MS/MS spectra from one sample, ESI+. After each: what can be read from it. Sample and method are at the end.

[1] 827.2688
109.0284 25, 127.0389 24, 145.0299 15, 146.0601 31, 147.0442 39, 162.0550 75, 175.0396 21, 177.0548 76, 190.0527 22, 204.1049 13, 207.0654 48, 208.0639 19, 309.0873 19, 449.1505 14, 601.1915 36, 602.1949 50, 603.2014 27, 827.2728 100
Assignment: Unassigned. Retention 3.1 min.

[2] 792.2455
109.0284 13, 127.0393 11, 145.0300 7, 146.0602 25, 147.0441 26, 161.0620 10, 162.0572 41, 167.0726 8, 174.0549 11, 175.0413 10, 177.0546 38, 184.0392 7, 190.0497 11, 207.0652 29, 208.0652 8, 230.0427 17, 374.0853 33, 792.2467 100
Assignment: Low-mass fragments fit 127.0393 C6H7O3+. Retention 3.1 min.

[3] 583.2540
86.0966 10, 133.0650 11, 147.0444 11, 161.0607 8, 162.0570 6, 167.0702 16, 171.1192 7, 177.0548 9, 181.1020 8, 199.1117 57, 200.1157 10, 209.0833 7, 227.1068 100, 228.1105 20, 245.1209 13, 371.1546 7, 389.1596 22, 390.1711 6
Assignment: Low-mass fragments fit 86.0966 C5H12N+. Retention 3.1 min.

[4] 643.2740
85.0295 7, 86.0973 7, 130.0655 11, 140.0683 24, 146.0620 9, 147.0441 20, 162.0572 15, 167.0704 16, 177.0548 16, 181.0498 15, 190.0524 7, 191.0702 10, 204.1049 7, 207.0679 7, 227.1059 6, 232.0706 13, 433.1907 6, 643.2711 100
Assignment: Low-mass fragments fit 130.0655 C9H8N+, 86.0973 C5H12N+. Often a marker: 130.0655 (indole methylene), 86.0973 (leucine or isoleucine immonium); isomers are possible. Retention 3.1 min.

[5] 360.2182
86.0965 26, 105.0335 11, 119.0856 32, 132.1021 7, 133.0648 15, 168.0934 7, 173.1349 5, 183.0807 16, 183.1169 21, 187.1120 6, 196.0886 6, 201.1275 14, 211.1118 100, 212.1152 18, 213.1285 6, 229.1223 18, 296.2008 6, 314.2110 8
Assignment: Ion formula probably C21H30NO4+. Estimated probability 0.81. Retention 3.1 min.
Annotated peaks: 314.2110 C20H28NO2+ (CH2O2 lost) | 296.2008 C20H26NO+ (CH2O2 + H2O lost) | 229.1223 C15H17O2+ | 213.1285 C15H17O+ | 211.1118 C15H15O+ | 201.1275 C14H17O+ | 187.1120 C13H15O+ | 183.1169 C14H15+ | 183.0807 C13H11O+ | 133.0648 C9H9O+ | 132.1021 C6H14NO2+ | 119.0856 C9H11+ | 105.0335 C7H5O+ | 86.0965 C5H12N+

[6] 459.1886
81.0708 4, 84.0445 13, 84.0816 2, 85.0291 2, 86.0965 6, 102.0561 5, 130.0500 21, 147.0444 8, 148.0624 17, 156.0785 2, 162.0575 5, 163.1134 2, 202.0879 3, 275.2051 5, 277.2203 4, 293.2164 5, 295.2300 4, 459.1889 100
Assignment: Low-mass fragments fit 130.0500 C5H8NO3+, 86.0965 C5H12N+, 85.0291 C4H5O2+, 84.0816 C5H10N+, 84.0445 C4H6NO+, 81.0708 C6H9+. Often a marker: 86.0965 (leucine or isoleucine immonium), 84.0445 (glutamate or glutamine fragment); isomers are possible. Retention 3.1 min.

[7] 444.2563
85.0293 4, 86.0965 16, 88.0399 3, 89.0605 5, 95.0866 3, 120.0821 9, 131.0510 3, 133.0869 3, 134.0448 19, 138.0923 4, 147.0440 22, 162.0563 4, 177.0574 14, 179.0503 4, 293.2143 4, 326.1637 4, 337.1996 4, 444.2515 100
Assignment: Low-mass fragments fit 138.0923 C8H12NO+, 133.0869 C6H13O3+, 89.0605 C4H9O2+, 88.0399 C3H6NO2+, 86.0965 C5H12N+, 85.0293 C4H5O2+. Often a marker: 89.0605 (polyethylene glycol unit); isomers are possible. Retention 3.1 min.

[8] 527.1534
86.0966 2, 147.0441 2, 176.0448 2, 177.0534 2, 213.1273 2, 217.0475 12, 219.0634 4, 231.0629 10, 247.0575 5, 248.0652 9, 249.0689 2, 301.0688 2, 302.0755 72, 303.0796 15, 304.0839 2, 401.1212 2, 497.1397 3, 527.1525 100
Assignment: C25H28NaO11+; most likely C25H28O11 as [M+Na]+. No structure assigned. Estimated probability 0.71. Retention 3.1 min.
Annotated peaks: 527.1525 precursor | 497.1397 C24H26NaO10+ (CH2O lost) | 302.0755 C14H15NaO6+• | 248.0652 C11H13NaO5+• | 247.0575 C11H12NaO5+ | 231.0629 C11H12NaO4+ | 219.0634 C10H12NaO4+ | 217.0475 C10H10NaO4+

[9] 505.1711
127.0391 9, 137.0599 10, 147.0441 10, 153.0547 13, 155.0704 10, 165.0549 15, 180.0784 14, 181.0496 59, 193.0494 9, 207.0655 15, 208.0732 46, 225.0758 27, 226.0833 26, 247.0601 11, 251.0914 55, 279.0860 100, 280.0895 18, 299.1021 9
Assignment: Ion formula probably C25H29O11+. Estimated probability 0.82. Retention 3.1 min.
Annotated peaks: 279.0860 C14H15O6+ | 251.0914 C13H15O5+ | 247.0601 C13H11O5+ | 226.0833 C11H14O5+• | 225.0758 C11H13O5+ | 208.0732 C11H12O4+• | 207.0655 C11H11O4+ | 193.0494 C10H9O4+ | 181.0496 C9H9O4+ | 180.0784 C10H12O3+• | 165.0549 C9H9O3+ | 155.0704 C8H11O3+ | 153.0547 C8H9O3+ | 147.0441 C9H7O2+ | 137.0599 C8H9O2+ | 127.0391 C6H7O3+

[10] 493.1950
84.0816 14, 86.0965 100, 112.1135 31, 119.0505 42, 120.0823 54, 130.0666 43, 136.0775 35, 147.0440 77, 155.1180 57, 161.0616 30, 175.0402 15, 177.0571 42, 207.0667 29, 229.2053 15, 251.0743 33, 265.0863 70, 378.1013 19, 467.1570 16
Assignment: Low-mass fragments fit 86.0965 C5H12N+, 84.0816 C5H10N+. Often a marker: 86.0965 (leucine or isoleucine immonium); isomers are possible. Retention 3.2 min.

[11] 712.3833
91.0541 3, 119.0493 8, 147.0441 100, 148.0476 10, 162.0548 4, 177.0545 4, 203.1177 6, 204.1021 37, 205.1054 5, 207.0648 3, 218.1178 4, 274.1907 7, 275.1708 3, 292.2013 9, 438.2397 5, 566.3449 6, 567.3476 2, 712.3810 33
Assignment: Tentative formulas, best first: C35H58N3O10S+ (100% of fragment height). Retention 3.2 min.

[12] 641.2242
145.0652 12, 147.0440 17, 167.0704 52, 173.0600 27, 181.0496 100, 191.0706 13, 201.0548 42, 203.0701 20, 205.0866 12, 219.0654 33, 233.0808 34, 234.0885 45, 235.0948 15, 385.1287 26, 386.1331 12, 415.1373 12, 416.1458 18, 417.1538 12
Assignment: C33H37O13+; most likely C33H36O13 as [M+H]+. No structure assigned. Class: Furanoid lignans. Estimated probability 0.77. Retention 3.3 min.
Annotated peaks: 417.1538 C22H25O8+ | 416.1458 C22H24O8+• | 415.1373 C22H23O8+ | 385.1287 C21H21O7+ | 234.0885 C13H14O4+• | 233.0808 C13H13O4+ | 219.0654 C12H11O4+ | 205.0866 C12H13O3+ | 203.0701 C12H11O3+ | 201.0548 C12H9O3+ | 191.0706 C11H11O3+ | 181.0496 C9H9O4+ | 173.0600 C11H9O2+ | 167.0704 C9H11O3+ | 147.0440 C9H7O2+ | 145.0652 C10H9O+

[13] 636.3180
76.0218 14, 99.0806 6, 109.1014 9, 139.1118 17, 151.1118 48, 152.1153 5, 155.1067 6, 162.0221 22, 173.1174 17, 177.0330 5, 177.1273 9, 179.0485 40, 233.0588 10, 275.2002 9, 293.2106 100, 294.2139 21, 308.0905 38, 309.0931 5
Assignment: C28H50N3O11S+; most likely C28H49N3O11S as [M+H]+. No structure assigned. Class: Carboxylic acids and derivatives. Estimated probability 0.82. Retention 3.3 min.
Annotated peaks: 293.2106 C18H29O3+ | 275.2002 C18H27O2+ | 177.1273 C12H17O+ | 173.1174 C9H17O3+ | 162.0221 C5H8NO3S+ | 155.1067 C9H15O2+ | 151.1118 C10H15O+ | 139.1118 C9H15O+ | 109.1014 C8H13+ | 99.0806 C6H11O+ | 76.0218 C2H6NS+

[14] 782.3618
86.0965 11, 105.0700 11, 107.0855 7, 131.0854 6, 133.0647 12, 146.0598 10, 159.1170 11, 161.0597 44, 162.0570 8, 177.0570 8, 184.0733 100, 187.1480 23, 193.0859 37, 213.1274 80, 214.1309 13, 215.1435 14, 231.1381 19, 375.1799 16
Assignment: Low-mass fragments fit 159.1170 C12H15+, 131.0854 C10H11+, 107.0855 C8H11+, 105.0700 C8H9+, 86.0965 C5H12N+. Retention 3.3 min.

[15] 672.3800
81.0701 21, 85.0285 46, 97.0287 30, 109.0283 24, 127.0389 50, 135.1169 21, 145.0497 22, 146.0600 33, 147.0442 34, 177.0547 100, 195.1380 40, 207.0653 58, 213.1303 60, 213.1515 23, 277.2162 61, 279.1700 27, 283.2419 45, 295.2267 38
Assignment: Ion formula probably C30H58NO15+. Estimated probability 0.58. Retention 3.3 min.
Annotated peaks: 295.2267 C18H31O3+ | 283.2419 C21H31+ | 277.2162 C18H29O2+ | 213.1515 C15H19N+• | 207.0653 C11H11O4+ | 195.1380 C12H19O2+ | 177.0547 C10H9O3+ | 147.0442 C9H7O2+ | 145.0497 C6H9O4+ | 135.1169 C10H15+ | 127.0389 C6H7O3+ | 109.0283 C6H5O2+ | 97.0287 C5H5O2+ | 85.0285 C4H5O2+ | 81.0701 C6H9+

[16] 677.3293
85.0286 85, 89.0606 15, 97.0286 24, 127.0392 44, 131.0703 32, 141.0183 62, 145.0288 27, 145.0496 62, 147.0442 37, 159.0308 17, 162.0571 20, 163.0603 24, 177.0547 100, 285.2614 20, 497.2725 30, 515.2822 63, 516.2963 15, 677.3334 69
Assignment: Low-mass fragments fit 127.0392 C6H7O3+, 89.0606 C4H9O2+, 85.0286 C4H5O2+. Often a marker: 89.0606 (polyethylene glycol unit); isomers are possible. Retention 3.3 min.

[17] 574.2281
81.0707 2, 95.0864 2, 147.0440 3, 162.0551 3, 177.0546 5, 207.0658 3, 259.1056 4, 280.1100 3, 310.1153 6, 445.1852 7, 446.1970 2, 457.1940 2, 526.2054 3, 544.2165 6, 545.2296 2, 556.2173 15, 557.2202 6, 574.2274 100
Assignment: C28H33N5NaO7+; most likely C28H33N5O7 as [M+Na]+. No structure assigned. Estimated probability 0.83. Retention 3.4 min.
Candidates for C28H33N5O7 [M+Na]+, with the chance of each: COC(=O)CNC(=O)C(Cc1ccccc1)NC(=O)C(Cc1c[nH]c2ccccc12)NC(=O)C(CO)NC(C)=O (in silico): 0.15 | other: 0.85
Annotated peaks: 574.2274 precursor | 556.2173 C28H31N5NaO6+ (H2O lost) | 544.2165 C27H31N5NaO6+ (CH2O lost) | 526.2054 C27H29N5NaO5+ (CH4O2 lost) | 457.1940 C22H30N2NaO7+ | 445.1852 C23H26N4NaO4+ | 259.1056 C12H16N2NaO3+ | 177.0546 C10H9O3+ | 162.0551 C9H8NO2+ | 147.0440 C9H7O2+ | 95.0864 C7H11+ | 81.0707 C6H9+

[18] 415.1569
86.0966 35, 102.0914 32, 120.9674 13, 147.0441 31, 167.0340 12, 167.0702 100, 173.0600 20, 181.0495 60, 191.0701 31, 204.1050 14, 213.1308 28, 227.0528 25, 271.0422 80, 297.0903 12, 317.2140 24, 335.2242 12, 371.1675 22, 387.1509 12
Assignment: Precursor loses CO2 to 371.1675. Low-mass fragments fit 86.0966 C5H12N+. Often a marker: 86.0966 (leucine or isoleucine immonium); isomers are possible. Retention 3.4 min.

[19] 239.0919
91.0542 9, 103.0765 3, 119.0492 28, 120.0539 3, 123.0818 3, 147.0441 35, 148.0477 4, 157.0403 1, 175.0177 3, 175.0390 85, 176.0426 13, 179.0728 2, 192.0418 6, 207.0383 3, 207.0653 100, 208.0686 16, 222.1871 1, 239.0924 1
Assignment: Likely Methyl sinapate, COC(=O)C=Cc1cc(OC)c(O)c(OC)c1 (C12H14O5, [M+H]+). Estimated probability 0.76. Retention 3.4 min.
Candidates for C12H14O5 [M+H]+, with the chance of each: Methyl sinapate, COC(=O)C=Cc1cc(OC)c(O)c(OC)c1: 0.76 | methyl 5-hydroxy-4-methoxy-2-(1-methoxyethenyl)benzoate, C=C(OC)c1cc(OC)c(O)cc1C(=O)OC: 0.07 | other: 0.17
Annotated peaks: 239.0924 precursor | 207.0653 C11H11O4+ (CH4O lost) | 175.0390 C10H7O3+ (C2H8O2 lost) | 147.0441 C9H7O2+ coumaroyl acylium | 119.0492 C8H7O+ | 91.0542 C7H7+ benzyl/tropylium

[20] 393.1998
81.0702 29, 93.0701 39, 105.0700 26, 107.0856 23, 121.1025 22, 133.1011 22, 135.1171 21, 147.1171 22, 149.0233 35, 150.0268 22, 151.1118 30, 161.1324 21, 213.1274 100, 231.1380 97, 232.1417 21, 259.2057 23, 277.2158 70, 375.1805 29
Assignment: Low-mass fragments fit 161.1324 C12H17+, 147.1171 C11H15+, 135.1171 C10H15+, 133.1011 C10H13+, 107.0856 C8H11+, 105.0700 C8H9+, 93.0701 C7H9+, 81.0702 C6H9+. Retention 3.4 min.

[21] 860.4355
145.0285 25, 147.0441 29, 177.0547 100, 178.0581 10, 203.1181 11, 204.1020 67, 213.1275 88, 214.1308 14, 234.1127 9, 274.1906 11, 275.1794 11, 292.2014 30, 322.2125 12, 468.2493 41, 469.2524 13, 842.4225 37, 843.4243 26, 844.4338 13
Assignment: Precursor loses H2O to 842.4225. Retention 3.4 min.

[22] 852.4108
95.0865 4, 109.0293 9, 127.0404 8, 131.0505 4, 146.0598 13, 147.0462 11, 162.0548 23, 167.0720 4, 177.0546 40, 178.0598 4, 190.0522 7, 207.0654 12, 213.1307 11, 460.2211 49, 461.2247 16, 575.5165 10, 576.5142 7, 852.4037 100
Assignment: Low-mass fragments fit 109.0293 C6H5O2+, 95.0865 C7H11+. Retention 3.4 min.

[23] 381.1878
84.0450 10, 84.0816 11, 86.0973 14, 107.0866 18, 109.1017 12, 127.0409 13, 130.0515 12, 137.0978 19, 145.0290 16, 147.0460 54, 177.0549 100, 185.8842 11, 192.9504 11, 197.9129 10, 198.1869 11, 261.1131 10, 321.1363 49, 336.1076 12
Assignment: Low-mass fragments fit 109.1017 C8H13+, 86.0973 C5H12N+, 84.0816 C5H10N+, 84.0450 C4H6NO+. Retention 3.5 min.

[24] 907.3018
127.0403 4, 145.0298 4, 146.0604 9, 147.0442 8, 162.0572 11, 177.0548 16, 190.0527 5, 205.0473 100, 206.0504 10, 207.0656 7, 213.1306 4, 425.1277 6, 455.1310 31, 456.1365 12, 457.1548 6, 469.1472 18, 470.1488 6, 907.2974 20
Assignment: Ion formula probably C44H52NaO19+. Estimated probability 0.51. Retention 3.5 min.
Annotated peaks: 907.2974 precursor | 207.0656 C11H11O4+ | 205.0473 C9H10NaO4+ | 177.0548 C10H9O3+ | 147.0442 C9H7O2+

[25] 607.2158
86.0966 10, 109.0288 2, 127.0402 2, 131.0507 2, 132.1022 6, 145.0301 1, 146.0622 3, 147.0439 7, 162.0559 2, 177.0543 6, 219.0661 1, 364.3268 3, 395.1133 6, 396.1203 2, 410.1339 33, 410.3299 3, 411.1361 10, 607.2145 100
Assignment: Low-mass fragments fit 132.1022 C6H14NO2+, 86.0966 C5H12N+. Often a marker: 86.0966 (leucine or isoleucine immonium); isomers are possible. Retention 3.5 min.

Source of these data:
Sample origin: Zea mays
Instrument: Q-Exactive
Preparation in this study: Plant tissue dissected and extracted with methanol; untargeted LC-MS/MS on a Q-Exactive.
Material: corn plant tissue
Treatment: untreated control
Extract: methanol
Data set: Corn-Bacillus Interaction V
